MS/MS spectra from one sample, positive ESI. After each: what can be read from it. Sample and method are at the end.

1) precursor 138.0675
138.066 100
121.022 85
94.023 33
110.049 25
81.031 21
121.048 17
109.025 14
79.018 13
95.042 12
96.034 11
By mass alone: 79.018 C5H3O+. No confident formula. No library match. It comes off at 212 s.

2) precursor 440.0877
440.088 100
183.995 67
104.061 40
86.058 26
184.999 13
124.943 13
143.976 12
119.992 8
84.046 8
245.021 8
No confident formula. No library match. It comes off at 218 s.

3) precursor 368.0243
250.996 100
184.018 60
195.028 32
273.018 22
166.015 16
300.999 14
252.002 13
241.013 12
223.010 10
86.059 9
By mass alone: 86.059 C4H8NO+. No confident formula. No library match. It comes off at 219 s.

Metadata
Source given for the study: Escherichia coli
Instrument: maXis 4G
Study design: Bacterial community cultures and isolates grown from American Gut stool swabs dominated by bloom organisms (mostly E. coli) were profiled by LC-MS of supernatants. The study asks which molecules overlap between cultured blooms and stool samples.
Material: culture supernatant
Extract: solid-phase extraction, methanol eluate
Medium: tryptic soy broth
Data set: AMG Bloom Attack
MassIVE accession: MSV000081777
